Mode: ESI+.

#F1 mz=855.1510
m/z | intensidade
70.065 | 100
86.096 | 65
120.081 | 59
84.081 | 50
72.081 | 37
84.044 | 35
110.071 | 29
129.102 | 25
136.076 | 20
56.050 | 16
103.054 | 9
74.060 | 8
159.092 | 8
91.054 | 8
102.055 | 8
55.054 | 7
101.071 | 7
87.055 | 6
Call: Low-mass fragments fit 159.092 C10H11N2+, 136.076 C8H10NO+, 110.071 C5H8N3+, 103.054 C8H7+, 102.055 C4H8NO2+, 101.071 C4H9N2O+, 91.054 C7H7+, 87.055 C3H7N2O+, 86.096 C5H12N+, 84.081 C5H10N+, 84.044 C4H6NO+, 74.060 C3H8NO+, 72.081 C4H10N+, 70.065 C4H8N+, 56.050 C3H6N+, 55.054 C4H7+. tR 5.2 min.

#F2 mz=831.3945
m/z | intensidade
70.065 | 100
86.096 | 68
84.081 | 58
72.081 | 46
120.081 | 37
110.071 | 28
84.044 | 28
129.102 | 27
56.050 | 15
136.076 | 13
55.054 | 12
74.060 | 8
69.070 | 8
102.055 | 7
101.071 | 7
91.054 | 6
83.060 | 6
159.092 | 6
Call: Low-mass fragments fit 159.092 C10H11N2+, 136.076 C8H10NO+, 110.071 C5H8N3+, 102.055 C4H8NO2+, 101.071 C4H9N2O+, 91.054 C7H7+, 86.096 C5H12N+, 84.081 C5H10N+, 84.044 C4H6NO+, 83.060 C4H7N2+, 74.060 C3H8NO+, 72.081 C4H10N+, 70.065 C4H8N+, 69.070 C5H9+, 56.050 C3H6N+, 55.054 C4H7+. tR 5.3 min.

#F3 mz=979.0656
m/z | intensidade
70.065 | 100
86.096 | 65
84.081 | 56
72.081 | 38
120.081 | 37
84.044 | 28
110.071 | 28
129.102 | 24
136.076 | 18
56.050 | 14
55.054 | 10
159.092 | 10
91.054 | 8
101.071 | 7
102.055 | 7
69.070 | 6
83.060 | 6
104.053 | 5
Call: Low-mass fragments fit 159.092 C10H11N2+, 136.076 C8H10NO+, 110.071 C5H8N3+, 102.055 C4H8NO2+, 101.071 C4H9N2O+, 91.054 C7H7+, 86.096 C5H12N+, 84.081 C5H10N+, 84.044 C4H6NO+, 83.060 C4H7N2+, 72.081 C4H10N+, 70.065 C4H8N+, 69.070 C5H9+, 56.050 C3H6N+, 55.054 C4H7+. tR 5.3 min.

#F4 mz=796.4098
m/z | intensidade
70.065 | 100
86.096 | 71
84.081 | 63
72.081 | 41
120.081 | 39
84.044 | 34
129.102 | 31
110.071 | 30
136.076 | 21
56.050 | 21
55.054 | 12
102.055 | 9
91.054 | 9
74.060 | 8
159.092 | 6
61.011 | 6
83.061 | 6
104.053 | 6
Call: Low-mass fragments fit 159.092 C10H11N2+, 136.076 C8H10NO+, 110.071 C5H8N3+, 102.055 C4H8NO2+, 91.054 C7H7+, 86.096 C5H12N+, 84.081 C5H10N+, 84.044 C4H6NO+, 83.061 C4H7N2+, 74.060 C3H8NO+, 72.081 C4H10N+, 70.065 C4H8N+, 56.050 C3H6N+, 55.054 C4H7+. tR 5.2 min.

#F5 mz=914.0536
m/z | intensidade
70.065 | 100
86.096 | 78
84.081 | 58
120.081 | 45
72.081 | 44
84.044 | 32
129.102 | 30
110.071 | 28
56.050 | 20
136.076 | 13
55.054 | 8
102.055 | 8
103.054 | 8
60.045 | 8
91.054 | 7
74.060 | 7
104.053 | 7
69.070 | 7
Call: Low-mass fragments fit 136.076 C8H10NO+, 110.071 C5H8N3+, 103.054 C8H7+, 102.055 C4H8NO2+, 91.054 C7H7+, 86.096 C5H12N+, 84.081 C5H10N+, 84.044 C4H6NO+, 74.060 C3H8NO+, 72.081 C4H10N+, 70.065 C4H8N+, 69.070 C5H9+, 60.045 C2H6NO+, 56.050 C3H6N+, 55.054 C4H7+. tR 5.3 min.

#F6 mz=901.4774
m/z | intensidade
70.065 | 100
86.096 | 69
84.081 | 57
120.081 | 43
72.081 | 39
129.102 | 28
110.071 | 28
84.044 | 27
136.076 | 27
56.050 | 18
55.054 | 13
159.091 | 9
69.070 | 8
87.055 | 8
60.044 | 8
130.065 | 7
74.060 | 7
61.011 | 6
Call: Low-mass fragments fit 159.091 C10H11N2+, 136.076 C8H10NO+, 130.065 C9H8N+, 110.071 C5H8N3+, 87.055 C3H7N2O+, 86.096 C5H12N+, 84.081 C5H10N+, 84.044 C4H6NO+, 74.060 C3H8NO+, 72.081 C4H10N+, 70.065 C4H8N+, 69.070 C5H9+, 60.044 C2H6NO+, 56.050 C3H6N+, 55.054 C4H7+. tR 5.2 min.

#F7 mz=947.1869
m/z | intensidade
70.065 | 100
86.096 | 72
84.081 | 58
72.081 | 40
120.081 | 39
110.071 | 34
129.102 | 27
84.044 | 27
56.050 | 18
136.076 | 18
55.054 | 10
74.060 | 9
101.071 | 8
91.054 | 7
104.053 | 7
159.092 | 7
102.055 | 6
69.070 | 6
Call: Low-mass fragments fit 159.092 C10H11N2+, 136.076 C8H10NO+, 110.071 C5H8N3+, 102.055 C4H8NO2+, 101.071 C4H9N2O+, 91.054 C7H7+, 86.096 C5H12N+, 84.081 C5H10N+, 84.044 C4H6NO+, 74.060 C3H8NO+, 72.081 C4H10N+, 70.065 C4H8N+, 69.070 C5H9+, 56.050 C3H6N+, 55.054 C4H7+. tR 5.3 min.

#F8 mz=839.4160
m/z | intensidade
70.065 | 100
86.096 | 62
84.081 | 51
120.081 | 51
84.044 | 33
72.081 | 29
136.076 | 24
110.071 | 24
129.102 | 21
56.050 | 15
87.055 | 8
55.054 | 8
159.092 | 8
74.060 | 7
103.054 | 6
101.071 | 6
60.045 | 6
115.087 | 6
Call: Low-mass fragments fit 159.092 C10H11N2+, 136.076 C8H10NO+, 115.087 C5H11N2O+, 110.071 C5H8N3+, 103.054 C8H7+, 101.071 C4H9N2O+, 87.055 C3H7N2O+, 86.096 C5H12N+, 84.081 C5H10N+, 84.044 C4H6NO+, 74.060 C3H8NO+, 72.081 C4H10N+, 70.065 C4H8N+, 60.045 C2H6NO+, 56.050 C3H6N+, 55.054 C4H7+. tR 5.2 min.

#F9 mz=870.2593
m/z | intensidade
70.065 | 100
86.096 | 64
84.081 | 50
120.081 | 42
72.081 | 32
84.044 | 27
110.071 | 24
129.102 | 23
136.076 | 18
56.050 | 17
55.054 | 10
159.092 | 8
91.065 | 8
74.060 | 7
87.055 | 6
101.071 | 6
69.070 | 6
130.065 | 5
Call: Low-mass fragments fit 159.092 C10H11N2+, 136.076 C8H10NO+, 130.065 C9H8N+, 110.071 C5H8N3+, 101.071 C4H9N2O+, 87.055 C3H7N2O+, 86.096 C5H12N+, 84.081 C5H10N+, 84.044 C4H6NO+, 74.060 C3H8NO+, 72.081 C4H10N+, 70.065 C4H8N+, 69.070 C5H9+, 56.050 C3H6N+, 55.054 C4H7+. tR 5.3 min.

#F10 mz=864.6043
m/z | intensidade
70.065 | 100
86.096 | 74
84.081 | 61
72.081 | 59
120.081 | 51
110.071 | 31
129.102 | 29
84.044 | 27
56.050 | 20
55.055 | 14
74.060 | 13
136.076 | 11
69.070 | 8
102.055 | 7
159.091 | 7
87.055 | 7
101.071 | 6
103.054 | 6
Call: Low-mass fragments fit 159.091 C10H11N2+, 136.076 C8H10NO+, 110.071 C5H8N3+, 103.054 C8H7+, 102.055 C4H8NO2+, 101.071 C4H9N2O+, 87.055 C3H7N2O+, 86.096 C5H12N+, 84.081 C5H10N+, 84.044 C4H6NO+, 74.060 C3H8NO+, 72.081 C4H10N+, 70.065 C4H8N+, 69.070 C5H9+, 56.050 C3H6N+, 55.055 C4H7+. tR 5.2 min.

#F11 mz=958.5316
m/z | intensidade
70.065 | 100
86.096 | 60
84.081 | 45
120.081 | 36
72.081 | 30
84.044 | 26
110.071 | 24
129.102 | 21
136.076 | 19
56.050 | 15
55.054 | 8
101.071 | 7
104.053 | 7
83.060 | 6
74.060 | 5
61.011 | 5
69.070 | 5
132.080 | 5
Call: Low-mass fragments fit 136.076 C8H10NO+, 110.071 C5H8N3+, 101.071 C4H9N2O+, 86.096 C5H12N+, 84.081 C5H10N+, 84.044 C4H6NO+, 83.060 C4H7N2+, 74.060 C3H8NO+, 72.081 C4H10N+, 70.065 C4H8N+, 56.050 C3H6N+, 55.054 C4H7+. tR 5.3 min.

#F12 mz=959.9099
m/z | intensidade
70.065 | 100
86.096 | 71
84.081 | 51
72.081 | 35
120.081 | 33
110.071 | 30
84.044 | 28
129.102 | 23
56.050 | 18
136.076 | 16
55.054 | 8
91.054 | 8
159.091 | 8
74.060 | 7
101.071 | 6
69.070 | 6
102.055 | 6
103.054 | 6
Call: Low-mass fragments fit 159.091 C10H11N2+, 136.076 C8H10NO+, 110.071 C5H8N3+, 103.054 C8H7+, 102.055 C4H8NO2+, 101.071 C4H9N2O+, 91.054 C7H7+, 86.096 C5H12N+, 84.081 C5H10N+, 84.044 C4H6NO+, 74.060 C3H8NO+, 72.081 C4H10N+, 70.065 C4H8N+, 69.070 C5H9+, 56.050 C3H6N+, 55.054 C4H7+. tR 5.2 min.

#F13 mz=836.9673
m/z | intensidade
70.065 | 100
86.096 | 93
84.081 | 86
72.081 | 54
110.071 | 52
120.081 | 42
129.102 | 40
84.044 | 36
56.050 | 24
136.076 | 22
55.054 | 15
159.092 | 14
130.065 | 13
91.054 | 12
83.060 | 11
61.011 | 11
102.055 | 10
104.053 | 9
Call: Low-mass fragments fit 159.092 C10H11N2+, 136.076 C8H10NO+, 130.065 C9H8N+, 110.071 C5H8N3+, 102.055 C4H8NO2+, 91.054 C7H7+, 86.096 C5H12N+, 84.081 C5H10N+, 84.044 C4H6NO+, 83.060 C4H7N2+, 72.081 C4H10N+, 70.065 C4H8N+, 56.050 C3H6N+, 55.054 C4H7+. tR 5.3 min.

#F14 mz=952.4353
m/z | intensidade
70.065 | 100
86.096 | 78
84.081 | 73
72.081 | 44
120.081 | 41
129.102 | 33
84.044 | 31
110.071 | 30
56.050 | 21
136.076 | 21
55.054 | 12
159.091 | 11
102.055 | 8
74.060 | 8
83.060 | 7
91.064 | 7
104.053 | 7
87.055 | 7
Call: Low-mass fragments fit 159.091 C10H11N2+, 136.076 C8H10NO+, 110.071 C5H8N3+, 102.055 C4H8NO2+, 87.055 C3H7N2O+, 86.096 C5H12N+, 84.081 C5H10N+, 84.044 C4H6NO+, 83.060 C4H7N2+, 74.060 C3H8NO+, 72.081 C4H10N+, 70.065 C4H8N+, 56.050 C3H6N+, 55.054 C4H7+. tR 5.2 min.

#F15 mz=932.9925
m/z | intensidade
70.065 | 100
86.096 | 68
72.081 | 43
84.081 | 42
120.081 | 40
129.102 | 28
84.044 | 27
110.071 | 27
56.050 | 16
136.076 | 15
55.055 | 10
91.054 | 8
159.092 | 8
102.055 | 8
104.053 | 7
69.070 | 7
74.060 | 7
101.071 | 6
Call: Low-mass fragments fit 159.092 C10H11N2+, 136.076 C8H10NO+, 110.071 C5H8N3+, 102.055 C4H8NO2+, 101.071 C4H9N2O+, 91.054 C7H7+, 86.096 C5H12N+, 84.081 C5H10N+, 84.044 C4H6NO+, 74.060 C3H8NO+, 72.081 C4H10N+, 70.065 C4H8N+, 69.070 C5H9+, 56.050 C3H6N+, 55.055 C4H7+. tR 5.3 min.

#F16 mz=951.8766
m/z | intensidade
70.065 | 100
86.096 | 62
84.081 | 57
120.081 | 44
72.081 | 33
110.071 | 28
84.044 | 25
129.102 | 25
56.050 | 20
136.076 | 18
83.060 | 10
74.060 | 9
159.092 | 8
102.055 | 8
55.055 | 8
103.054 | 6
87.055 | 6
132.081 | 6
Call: Low-mass fragments fit 159.092 C10H11N2+, 136.076 C8H10NO+, 132.081 C9H10N+, 110.071 C5H8N3+, 103.054 C8H7+, 102.055 C4H8NO2+, 87.055 C3H7N2O+, 86.096 C5H12N+, 84.081 C5H10N+, 84.044 C4H6NO+, 83.060 C4H7N2+, 74.060 C3H8NO+, 72.081 C4H10N+, 70.065 C4H8N+, 56.050 C3H6N+, 55.055 C4H7+. tR 5.3 min.

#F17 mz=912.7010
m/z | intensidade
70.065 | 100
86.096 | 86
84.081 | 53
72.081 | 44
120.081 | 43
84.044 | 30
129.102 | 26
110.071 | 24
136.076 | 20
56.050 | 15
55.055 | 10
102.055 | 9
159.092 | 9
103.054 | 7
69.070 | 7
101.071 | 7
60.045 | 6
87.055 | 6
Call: Low-mass fragments fit 159.092 C10H11N2+, 136.076 C8H10NO+, 110.071 C5H8N3+, 103.054 C8H7+, 102.055 C4H8NO2+, 101.071 C4H9N2O+, 87.055 C3H7N2O+, 86.096 C5H12N+, 84.081 C5H10N+, 84.044 C4H6NO+, 72.081 C4H10N+, 70.065 C4H8N+, 69.070 C5H9+, 60.045 C2H6NO+, 56.050 C3H6N+, 55.055 C4H7+. tR 5.3 min.

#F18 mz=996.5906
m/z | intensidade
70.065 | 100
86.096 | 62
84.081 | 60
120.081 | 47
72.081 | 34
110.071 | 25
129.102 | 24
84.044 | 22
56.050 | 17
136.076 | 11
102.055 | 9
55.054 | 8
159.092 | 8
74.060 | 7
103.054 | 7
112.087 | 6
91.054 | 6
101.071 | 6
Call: Tentative composition C50H79N10O11+. What was isolated is the M+1 isotope of that ion. (p = 0.53). tR 5.3 min.

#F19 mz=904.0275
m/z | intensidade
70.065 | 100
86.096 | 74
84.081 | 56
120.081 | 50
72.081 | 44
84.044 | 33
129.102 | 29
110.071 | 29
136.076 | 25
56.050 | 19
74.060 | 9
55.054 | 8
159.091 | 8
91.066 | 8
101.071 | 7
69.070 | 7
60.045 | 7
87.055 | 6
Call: Low-mass fragments fit 159.091 C10H11N2+, 136.076 C8H10NO+, 110.071 C5H8N3+, 101.071 C4H9N2O+, 87.055 C3H7N2O+, 86.096 C5H12N+, 84.081 C5H10N+, 84.044 C4H6NO+, 74.060 C3H8NO+, 72.081 C4H10N+, 70.065 C4H8N+, 69.070 C5H9+, 60.045 C2H6NO+, 56.050 C3H6N+, 55.054 C4H7+. tR 5.2 min.

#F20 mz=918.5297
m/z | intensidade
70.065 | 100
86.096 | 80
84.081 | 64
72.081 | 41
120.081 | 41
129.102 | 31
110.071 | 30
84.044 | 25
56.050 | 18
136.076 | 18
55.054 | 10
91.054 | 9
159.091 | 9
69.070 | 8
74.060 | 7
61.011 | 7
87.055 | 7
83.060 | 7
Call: Low-mass fragments fit 159.091 C10H11N2+, 136.076 C8H10NO+, 110.071 C5H8N3+, 91.054 C7H7+, 87.055 C3H7N2O+, 86.096 C5H12N+, 84.081 C5H10N+, 84.044 C4H6NO+, 83.060 C4H7N2+, 74.060 C3H8NO+, 72.081 C4H10N+, 70.065 C4H8N+, 69.070 C5H9+, 56.050 C3H6N+, 55.054 C4H7+. tR 5.3 min.

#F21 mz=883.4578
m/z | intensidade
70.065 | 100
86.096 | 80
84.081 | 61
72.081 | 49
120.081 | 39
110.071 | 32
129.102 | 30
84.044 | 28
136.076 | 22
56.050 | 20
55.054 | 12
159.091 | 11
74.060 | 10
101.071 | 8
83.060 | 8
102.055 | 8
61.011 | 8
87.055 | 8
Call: Low-mass fragments fit 159.091 C10H11N2+, 136.076 C8H10NO+, 110.071 C5H8N3+, 102.055 C4H8NO2+, 101.071 C4H9N2O+, 87.055 C3H7N2O+, 86.096 C5H12N+, 84.081 C5H10N+, 84.044 C4H6NO+, 83.060 C4H7N2+, 74.060 C3H8NO+, 72.081 C4H10N+, 70.065 C4H8N+, 56.050 C3H6N+, 55.054 C4H7+. tR 5.3 min.

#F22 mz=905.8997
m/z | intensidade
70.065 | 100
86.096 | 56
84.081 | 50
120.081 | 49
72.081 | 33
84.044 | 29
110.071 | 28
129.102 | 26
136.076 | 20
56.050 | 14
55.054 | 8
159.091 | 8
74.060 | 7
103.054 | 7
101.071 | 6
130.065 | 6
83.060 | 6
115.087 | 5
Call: Low-mass fragments fit 159.091 C10H11N2+, 136.076 C8H10NO+, 130.065 C9H8N+, 110.071 C5H8N3+, 103.054 C8H7+, 101.071 C4H9N2O+, 86.096 C5H12N+, 84.081 C5H10N+, 84.044 C4H6NO+, 83.060 C4H7N2+, 74.060 C3H8NO+, 72.081 C4H10N+, 70.065 C4H8N+, 56.050 C3H6N+, 55.054 C4H7+. tR 5.2 min.

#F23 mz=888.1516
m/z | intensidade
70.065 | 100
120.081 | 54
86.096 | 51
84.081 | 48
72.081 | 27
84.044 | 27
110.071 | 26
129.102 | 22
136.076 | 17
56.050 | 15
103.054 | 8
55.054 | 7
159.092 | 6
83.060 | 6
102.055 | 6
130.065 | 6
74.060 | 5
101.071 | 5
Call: Low-mass fragments fit 159.092 C10H11N2+, 136.076 C8H10NO+, 130.065 C9H8N+, 110.071 C5H8N3+, 103.054 C8H7+, 102.055 C4H8NO2+, 101.071 C4H9N2O+, 86.096 C5H12N+, 84.081 C5H10N+, 84.044 C4H6NO+, 83.060 C4H7N2+, 74.060 C3H8NO+, 72.081 C4H10N+, 70.065 C4H8N+, 56.050 C3H6N+, 55.054 C4H7+. tR 5.2 min.

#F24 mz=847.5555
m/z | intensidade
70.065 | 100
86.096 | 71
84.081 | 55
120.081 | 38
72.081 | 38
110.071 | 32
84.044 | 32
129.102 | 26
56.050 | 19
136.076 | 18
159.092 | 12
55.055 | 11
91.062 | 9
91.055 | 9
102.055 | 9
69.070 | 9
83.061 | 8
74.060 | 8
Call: Low-mass fragments fit 159.092 C10H11N2+, 136.076 C8H10NO+, 110.071 C5H8N3+, 102.055 C4H8NO2+, 91.055 C7H7+, 86.096 C5H12N+, 84.081 C5H10N+, 84.044 C4H6NO+, 83.061 C4H7N2+, 74.060 C3H8NO+, 72.081 C4H10N+, 70.065 C4H8N+, 69.070 C5H9+, 56.050 C3H6N+, 55.055 C4H7+. tR 5.3 min.

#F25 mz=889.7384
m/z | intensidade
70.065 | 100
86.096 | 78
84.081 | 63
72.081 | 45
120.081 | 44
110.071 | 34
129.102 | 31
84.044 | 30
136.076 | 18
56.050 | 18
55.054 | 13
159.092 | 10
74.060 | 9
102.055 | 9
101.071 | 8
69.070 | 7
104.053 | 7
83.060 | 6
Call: Low-mass fragments fit 159.092 C10H11N2+, 136.076 C8H10NO+, 110.071 C5H8N3+, 102.055 C4H8NO2+, 101.071 C4H9N2O+, 86.096 C5H12N+, 84.081 C5H10N+, 84.044 C4H6NO+, 83.060 C4H7N2+, 74.060 C3H8NO+, 72.081 C4H10N+, 70.065 C4H8N+, 69.070 C5H9+, 56.050 C3H6N+, 55.054 C4H7+. tR 5.2 min.

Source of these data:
Sample origin: Mus musculus
Mass spectrometer: Q Exactive
Study design: Mice with a knockout of the bile acid conjugating enzyme BAAT (Baat) were compared with heterozygous and wild type littermates. Tissues, serum and longitudinal feces were profiled by untargeted LC-MS/MS to study bile acid conjugation and metabolome changes, including an antibiotic experiment.
Extract: 70% methanol
Material: liver
Project: BAAT knockout mouse metabolome
Accession: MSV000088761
